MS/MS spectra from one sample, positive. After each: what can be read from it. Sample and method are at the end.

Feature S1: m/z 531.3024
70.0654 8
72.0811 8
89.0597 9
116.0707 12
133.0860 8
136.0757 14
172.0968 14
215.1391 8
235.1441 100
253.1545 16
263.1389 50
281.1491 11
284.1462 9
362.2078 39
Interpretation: Low-mass fragments fit 172.0968 C8H14NO3+, 136.0757 C8H10NO+, 116.0707 C5H10NO2+, 89.0597 C4H9O2+, 72.0811 C4H10N+, 70.0654 C4H8N+. Tentative formulas, best first: C24H43N4O9+ (score 0.10, explains 100%). Retention time: 2.5 min.

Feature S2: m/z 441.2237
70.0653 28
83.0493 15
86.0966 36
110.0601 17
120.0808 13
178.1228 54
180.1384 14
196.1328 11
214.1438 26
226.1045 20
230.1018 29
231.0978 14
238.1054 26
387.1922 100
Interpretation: Precursor loses 3 H2O to 387.1922. Low-mass fragments fit 120.0808 C8H10N+, 110.0601 C6H8NO+, 86.0966 C5H12N+, 83.0493 C5H7O+, 70.0653 C4H8N+. Possible markers: 86.0966 (leucine or isoleucine immonium), 70.0653 (proline immonium). Tentative formulas, best first: C21H33N2O8+ (score 0.18, explains 96%). Retention time: 1.7 min.

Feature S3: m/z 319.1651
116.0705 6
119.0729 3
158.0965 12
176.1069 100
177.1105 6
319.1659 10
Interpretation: C17H23N2O4+; most likely C17H22N2O4 as [M+H]+. No structure assigned. Retention time: 2.4 min.
Annotated peaks: m/z 116.0705 C5H10NO2+ | m/z 158.0965 C11H12N+ (loss of C6H11NO4) | m/z 176.1069 C11H14NO+ (loss of C6H9NO3) | m/z 319.1659 C17H23N2O4+ precursor

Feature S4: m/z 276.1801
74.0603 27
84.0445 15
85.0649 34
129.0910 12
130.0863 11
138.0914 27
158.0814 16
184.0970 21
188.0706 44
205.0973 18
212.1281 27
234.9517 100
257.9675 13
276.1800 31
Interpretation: Low-mass fragments fit 158.0814 C7H12NO3+, 130.0863 C6H12NO2+, 129.0910 C7H13O2+, 85.0649 C5H9O+, 84.0445 C4H6NO+, 74.0603 C3H8NO+. Possible markers: 84.0445 (glutamate or glutamine fragment). Retention time: 1.8 min.

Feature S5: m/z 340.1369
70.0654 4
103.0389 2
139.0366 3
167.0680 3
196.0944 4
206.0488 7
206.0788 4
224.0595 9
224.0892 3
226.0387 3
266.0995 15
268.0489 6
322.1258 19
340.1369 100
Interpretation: C14H23NNaO7+; most likely C14H23NO7 as [M+Na]+. No structure assigned. Retention time: 2.3 min.
Annotated peaks: m/z 70.0654 C4H8N+ | m/z 103.0389 C4H7O3+ | m/z 139.0366 C5H8NaO3+ | m/z 167.0680 C7H12NaO3+ (loss of C7H11NO4) | m/z 196.0944 C8H15NNaO3+ (loss of C6H8O4) | m/z 206.0788 C9H13NNaO3+ (loss of C5H10O4) | m/z 224.0892 C9H15NNaO4+ (loss of C5H8O3) | m/z 266.0995 C11H17NNaO5+ (loss of C3H6O2) | m/z 322.1258 C14H21NNaO6+ (loss of H2O) | m/z 340.1369 C14H23NNaO7+ precursor

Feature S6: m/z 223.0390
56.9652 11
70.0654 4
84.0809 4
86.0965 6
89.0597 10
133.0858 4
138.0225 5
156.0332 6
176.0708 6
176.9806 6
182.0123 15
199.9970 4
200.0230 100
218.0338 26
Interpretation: Low-mass fragments fit 89.0597 C4H9O2+. Retention time: 2.0 min.

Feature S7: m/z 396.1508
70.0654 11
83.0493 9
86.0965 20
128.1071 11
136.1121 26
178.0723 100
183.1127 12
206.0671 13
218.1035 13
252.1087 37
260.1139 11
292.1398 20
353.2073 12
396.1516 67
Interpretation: Low-mass fragments fit 136.1121 C9H14N+, 128.1071 C7H14NO+, 86.0965 C5H12N+, 83.0493 C5H7O+, 70.0654 C4H8N+. Possible markers: 86.0965 (leucine or isoleucine immonium). Retention time: 2.7 min.

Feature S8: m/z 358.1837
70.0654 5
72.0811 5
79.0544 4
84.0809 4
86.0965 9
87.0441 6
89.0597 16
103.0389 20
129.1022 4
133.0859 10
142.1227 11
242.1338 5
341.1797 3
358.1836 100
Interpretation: Low-mass fragments fit 142.1227 C8H16NO+, 129.1022 C6H13N2O+, 103.0389 C4H7O3+, 89.0597 C4H9O2+, 87.0441 C4H7O2+, 86.0965 C5H12N+, 84.0809 C5H10N+, 79.0544 C6H7+, 72.0811 C4H10N+, 70.0654 C4H8N+. Possible markers: 89.0597 (polyethylene glycol unit), 86.0965 (leucine or isoleucine immonium), 84.0809 (lysine or pipecolate immonium). Tentative formulas, best first: C15H29NNaO7+ (score 0.32, explains 87%). Retention time: 2.3 min.

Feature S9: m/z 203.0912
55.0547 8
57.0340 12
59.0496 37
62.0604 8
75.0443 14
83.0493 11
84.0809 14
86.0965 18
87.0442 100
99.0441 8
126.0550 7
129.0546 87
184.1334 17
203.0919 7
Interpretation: Precursor loses C6H10O4 to 57.0340. Low-mass fragments fit 129.0546 C6H9O3+, 126.0550 C6H8NO2+, 99.0441 C5H7O2+, 87.0442 C4H7O2+, 84.0809 C5H10N+, 83.0493 C5H7O+, 75.0443 C3H7O2+, 62.0604 C2H8NO+, 59.0496 C3H7O+, 57.0340 C3H5O+, 55.0547 C4H7+. Retention time: 1.9 min.

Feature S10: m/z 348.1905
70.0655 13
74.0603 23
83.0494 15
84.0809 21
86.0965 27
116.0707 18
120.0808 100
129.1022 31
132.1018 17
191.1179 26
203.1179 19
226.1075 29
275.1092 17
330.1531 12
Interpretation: Best ion formula, uncertain: C18H26N3O4+. This ion alone may not settle the call. Retention time: 1.9 min.
Annotated peaks: m/z 70.0655 C4H8N+ | m/z 74.0603 C3H8NO+ | m/z 83.0494 C5H7O+ | m/z 84.0809 C5H10N+ | m/z 86.0965 C5H12N+ | m/z 116.0707 C5H10NO2+ | m/z 120.0808 C8H10N+ | m/z 129.1022 C6H13N2O+ | m/z 132.1018 C6H14NO2+ | m/z 191.1179 C11H15N2O+ (loss of C7H11NO3) | m/z 203.1179 C12H15N2O+ (loss of C6H11NO3) | m/z 226.1075 C11H16NO4+ (loss of C7H10N2)

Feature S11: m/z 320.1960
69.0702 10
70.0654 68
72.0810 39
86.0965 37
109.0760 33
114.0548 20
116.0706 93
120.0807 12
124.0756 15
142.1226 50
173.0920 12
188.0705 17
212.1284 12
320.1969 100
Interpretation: Tentative formulas, best first: C17H26N3O3+ (score 0.70, explains 97%). If right, neutral C17H25N3O3, [M+H]+. If C17H26N3O3+: fragments: 212.1284 C11H18NO3+, 188.0705 C11H10NO2+, 173.0920 C7H13N2O3+, 142.1226 C8H16NO+, 124.0756 C7H10NO+, 120.0807 C8H10N+, 116.0706 C5H10NO2+, 114.0548 C5H8NO2+, 109.0760 C6H9N2+, 86.0965 C5H12N+, 72.0810 C4H10N+, 70.0654 C4H8N+, 69.0702 C5H9+. Retention time: 2.0 min.

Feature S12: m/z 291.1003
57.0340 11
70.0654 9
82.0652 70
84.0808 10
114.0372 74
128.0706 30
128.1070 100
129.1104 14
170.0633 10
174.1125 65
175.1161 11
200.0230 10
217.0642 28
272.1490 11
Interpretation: Best ion formula, uncertain: C11H19N2O5S+. Retention time: 2.0 min.
Annotated peaks: m/z 57.0340 C3H5O+ | m/z 70.0654 C4H8N+ | m/z 82.0652 C5H8N+ | m/z 84.0808 C5H10N+ | m/z 114.0372 C5H8NS+ (loss of C6H11NO5) | m/z 128.0706 C6H10NO2+ (loss of C5H9NO3S) | m/z 128.1070 C7H14NO+ (loss of C4H5NO4S) | m/z 170.0633 C8H12NOS+ (loss of C3H7NO4) | m/z 174.1125 C8H16NO3+ (loss of C3H3NO2S) | m/z 217.0642 C8H13N2O3S+ (loss of C3H6O2)

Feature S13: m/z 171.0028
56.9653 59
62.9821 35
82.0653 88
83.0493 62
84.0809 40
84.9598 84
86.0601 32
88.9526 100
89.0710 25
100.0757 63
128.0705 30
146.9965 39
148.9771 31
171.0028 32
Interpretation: No annotation. Retention time: 1.8 min.

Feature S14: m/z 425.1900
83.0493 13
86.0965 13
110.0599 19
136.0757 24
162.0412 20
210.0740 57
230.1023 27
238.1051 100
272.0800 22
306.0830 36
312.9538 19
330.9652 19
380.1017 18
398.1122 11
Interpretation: C20H29N2O8+; most likely C20H28N2O8 as [M+H]+. No structure assigned. A better scan would help confirm this. Retention time: 1.8 min.
Possible structures for C20H28N2O8 [M+H]+ (probability): O=C(CNC(Cc1ccccc1)C(=O)N1CCCC1C(=O)O)C(O)C(O)C(O)CO (in silico) (10%) | O=C(O)C1CCCN1C(=O)C(Cc1ccccc1)NCC1(O)OC(CO)C(O)C1O (in silico) (4%) | something else (86%)
Annotated peaks: m/z 83.0493 C5H7O+ | m/z 86.0965 C5H12N+ | m/z 110.0599 C6H8NO+ | m/z 136.0757 C8H10NO+ | m/z 230.1023 C10H16NO5+ (loss of C10H13NO3) | m/z 306.0830 C14H14N2O6+•

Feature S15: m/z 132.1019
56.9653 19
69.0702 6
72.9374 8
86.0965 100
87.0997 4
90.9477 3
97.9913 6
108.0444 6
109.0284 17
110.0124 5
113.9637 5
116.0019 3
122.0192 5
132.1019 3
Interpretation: C6H14NO2+; most likely C6H13NO2 as [M+H]+. No structure assigned. Likely class: Carboxylic acids and derivatives. Retention time: 1.9 min.
Possible structures for C6H13NO2 [M+H]+ (probability): Leucine, CC(C)CC(N)C(=O)O (11%) | Isoleucine, CCC(C)C(N)C(=O)O (3%) | something else (86%)
Annotated peaks: m/z 69.0702 C5H9+ (loss of CH5NO2) | m/z 86.0965 C5H12N+ (loss of CH2O2) | m/z 132.1019 C6H14NO2+ precursor

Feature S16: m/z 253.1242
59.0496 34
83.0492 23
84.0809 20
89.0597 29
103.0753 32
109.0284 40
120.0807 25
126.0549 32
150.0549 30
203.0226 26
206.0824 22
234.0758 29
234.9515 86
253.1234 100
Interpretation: Low-mass fragments fit 109.0284 C6H5O2+, 103.0753 C5H11O2+, 89.0597 C4H9O2+, 83.0492 C5H7O+, 59.0496 C3H7O+. Possible markers: 89.0597 (polyethylene glycol unit). Retention time: 2.0 min.

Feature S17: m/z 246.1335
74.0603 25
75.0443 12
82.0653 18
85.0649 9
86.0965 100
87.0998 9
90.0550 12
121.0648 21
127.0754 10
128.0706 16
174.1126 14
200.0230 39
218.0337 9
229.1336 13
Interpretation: Best ion formula, uncertain: C11H20NO5+. Retention time: 1.9 min.
Annotated peaks: m/z 74.0603 C3H8NO+ (loss of C8H12O4) | m/z 75.0443 C3H7O2+ (loss of C8H13NO3) | m/z 82.0653 C5H8N+ (loss of C6H12O5) | m/z 85.0649 C5H9O+ (loss of C6H11NO4) | m/z 86.0965 C5H12N+ (loss of C6H8O5) | m/z 90.0550 C3H8NO2+ (loss of C8H12O3) | m/z 121.0648 C8H9O+ (loss of C3H11NO4) | m/z 127.0754 C7H11O2+ (loss of C4H9NO3) | m/z 128.0706 C6H10NO2+ (loss of C5H10O3) | m/z 174.1126 C8H16NO3+ (loss of C3H4O2)

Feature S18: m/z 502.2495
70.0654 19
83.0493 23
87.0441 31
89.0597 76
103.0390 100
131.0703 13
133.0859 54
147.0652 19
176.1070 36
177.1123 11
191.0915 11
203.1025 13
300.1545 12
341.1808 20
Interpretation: Best ion formula, uncertain: C20H40NO13+. Retention time: 2.7 min.
Annotated peaks: m/z 70.0654 C4H8N+ | m/z 83.0493 C5H7O+ | m/z 87.0441 C4H7O2+ | m/z 89.0597 C4H9O2+ | m/z 103.0390 C4H7O3+ | m/z 131.0703 C6H11O3+ | m/z 147.0652 C6H11O4+ | m/z 176.1070 C11H14NO+ | m/z 191.0915 C8H15O5+ | m/z 341.1808 C14H29O9+ (loss of C6H11NO4)

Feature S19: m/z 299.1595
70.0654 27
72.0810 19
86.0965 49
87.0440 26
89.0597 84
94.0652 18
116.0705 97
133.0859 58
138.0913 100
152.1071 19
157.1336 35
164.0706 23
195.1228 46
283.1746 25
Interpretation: Best ion formula, uncertain: C14H23N2O5+. Retention time: 2.0 min.
Annotated peaks: m/z 70.0654 C4H8N+ | m/z 72.0810 C4H10N+ | m/z 86.0965 C5H12N+ | m/z 87.0440 C4H7O2+ | m/z 89.0597 C4H9O2+ | m/z 94.0652 C6H8N+ | m/z 116.0705 C5H10NO2+ (loss of C9H13NO3) | m/z 138.0913 C8H12NO+ (loss of C6H11NO4) | m/z 152.1071 C9H14NO+ (loss of C5H9NO4) | m/z 157.1336 C8H17N2O+ (loss of C6H6O4) | m/z 164.0706 C9H10NO2+ (loss of C5H13NO3) | m/z 195.1228 C8H19O5+ (loss of C6H4N2)

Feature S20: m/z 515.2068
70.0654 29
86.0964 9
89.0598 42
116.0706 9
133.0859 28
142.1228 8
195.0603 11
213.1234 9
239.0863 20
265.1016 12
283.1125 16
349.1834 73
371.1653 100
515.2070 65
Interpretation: Low-mass fragments fit 142.1228 C8H16NO+, 116.0706 C5H10NO2+, 89.0598 C4H9O2+, 86.0964 C5H12N+, 70.0654 C4H8N+. Possible markers: 89.0598 (polyethylene glycol unit), 70.0654 (proline immonium). Retention time: 2.7 min.

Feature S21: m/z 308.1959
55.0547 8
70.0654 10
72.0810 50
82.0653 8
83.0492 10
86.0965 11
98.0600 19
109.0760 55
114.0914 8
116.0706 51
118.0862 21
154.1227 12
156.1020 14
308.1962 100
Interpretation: C16H26N3O3+; most likely C16H25N3O3 as [M+H]+. No structure assigned. Retention time: 2.2 min.
Annotated peaks: m/z 55.0547 C4H7+ | m/z 70.0654 C4H8N+ | m/z 72.0810 C4H10N+ | m/z 82.0653 C5H8N+ | m/z 83.0492 C5H7O+ | m/z 86.0965 C5H12N+ | m/z 98.0600 C5H8NO+ | m/z 109.0760 C6H9N2+ (loss of C10H17NO3) | m/z 114.0914 C6H12NO+ (loss of C10H14N2O2) | m/z 116.0706 C5H10NO2+ (loss of C11H16N2O) | m/z 118.0862 C5H12NO2+ (loss of C11H14N2O) | m/z 154.1227 C9H16NO+ (loss of C7H10N2O2) | m/z 156.1020 C8H14NO2+ (loss of C8H12N2O) | m/z 308.1962 C16H26N3O3+ precursor

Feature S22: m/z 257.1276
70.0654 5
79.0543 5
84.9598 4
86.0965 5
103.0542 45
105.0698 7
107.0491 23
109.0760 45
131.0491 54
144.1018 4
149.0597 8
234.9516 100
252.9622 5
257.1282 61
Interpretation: Best ion formula, uncertain: C15H17N2O2+. This ion alone may not settle the call. Retention time: 2.4 min.
Annotated peaks: m/z 70.0654 C4H8N+ (loss of C11H9NO2) | m/z 79.0543 C6H7+ (loss of C9H10N2O2) | m/z 86.0965 C5H12N+ (loss of C10H5NO2) | m/z 103.0542 C8H7+ (loss of C7H10N2O2) | m/z 105.0698 C8H9+ (loss of C7H8N2O2) | m/z 107.0491 C7H7O+ (loss of C8H10N2O) | m/z 109.0760 C6H9N2+ (loss of C9H8O2) | m/z 131.0491 C9H7O+ (loss of C6H10N2O) | m/z 149.0597 C9H9O2+ (loss of C6H8N2) | m/z 257.1282 C15H17N2O2+ precursor

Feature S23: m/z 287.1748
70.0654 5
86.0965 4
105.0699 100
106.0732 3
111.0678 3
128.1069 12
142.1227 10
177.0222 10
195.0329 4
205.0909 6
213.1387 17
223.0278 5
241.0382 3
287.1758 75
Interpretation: Best ion formula, uncertain: C17H23N2O2+. Retention time: 2.3 min.
Annotated peaks: m/z 70.0654 C4H8N+ | m/z 105.0699 C8H9+ (loss of C9H14N2O2) | m/z 128.1069 C7H14NO+ (loss of C10H9NO) | m/z 142.1227 C8H16NO+ (loss of C9H7NO) | m/z 213.1387 C14H17N2+ (loss of C3H6O2) | m/z 287.1758 C17H23N2O2+ precursor

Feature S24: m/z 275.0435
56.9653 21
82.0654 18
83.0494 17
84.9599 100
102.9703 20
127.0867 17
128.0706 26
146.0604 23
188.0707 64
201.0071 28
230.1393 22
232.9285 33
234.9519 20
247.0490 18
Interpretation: Reads as calcium adduct ion (CaC6H18NO6Cl+). Retention time: 1.7 min.

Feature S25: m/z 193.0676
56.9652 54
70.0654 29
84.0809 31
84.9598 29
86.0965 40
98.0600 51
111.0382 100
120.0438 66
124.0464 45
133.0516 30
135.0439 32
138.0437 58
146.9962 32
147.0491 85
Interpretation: Low-mass fragments fit 98.0600 C5H8NO+. Retention time: 2.1 min.

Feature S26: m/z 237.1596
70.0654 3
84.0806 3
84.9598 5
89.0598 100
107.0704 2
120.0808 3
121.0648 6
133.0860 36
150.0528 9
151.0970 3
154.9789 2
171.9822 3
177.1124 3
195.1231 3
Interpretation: Best ion formula, uncertain: C13H21N2O2+. Retention time: 1.9 min.
Annotated peaks: m/z 121.0648 C8H9O+ (loss of C5H12N2O)

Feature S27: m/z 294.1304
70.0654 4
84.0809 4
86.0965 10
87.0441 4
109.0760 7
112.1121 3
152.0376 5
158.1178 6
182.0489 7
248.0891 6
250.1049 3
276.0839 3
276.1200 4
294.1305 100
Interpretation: Precursor loses H2O to 276.1200, C2H6O to 248.0891. Low-mass fragments fit 158.1178 C8H16NO2+, 112.1121 C7H14N+, 87.0441 C4H7O2+, 86.0965 C5H12N+, 84.0809 C5H10N+, 70.0654 C4H8N+. Possible markers: 86.0965 (leucine or isoleucine immonium), 84.0809 (lysine or pipecolate immonium), 70.0654 (proline immonium). Retention time: 2.3 min.

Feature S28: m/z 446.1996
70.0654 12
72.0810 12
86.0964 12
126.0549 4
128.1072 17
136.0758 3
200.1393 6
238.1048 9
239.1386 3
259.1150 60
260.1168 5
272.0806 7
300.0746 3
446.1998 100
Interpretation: Low-mass fragments fit 128.1072 C7H14NO+, 126.0549 C6H8NO2+, 86.0964 C5H12N+, 72.0810 C4H10N+, 70.0654 C4H8N+. Possible markers: 86.0964 (leucine or isoleucine immonium), 70.0654 (proline immonium). Retention time: 1.7 min.

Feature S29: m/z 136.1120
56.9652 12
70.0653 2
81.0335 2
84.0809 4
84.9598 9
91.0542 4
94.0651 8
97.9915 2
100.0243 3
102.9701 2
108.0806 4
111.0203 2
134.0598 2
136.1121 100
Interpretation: Best ion formula, uncertain: C9H14N+. Retention time: 2.3 min.

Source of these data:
Source: Homo sapiens
Instrument: Q Exactive
Study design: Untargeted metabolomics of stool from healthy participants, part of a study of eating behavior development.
Material: stool
Extract: ethanol-water (9:1)
Method: C18 RP-UHPLC, Q Exactive, positive mode
Clinical group: healthy
Dataset: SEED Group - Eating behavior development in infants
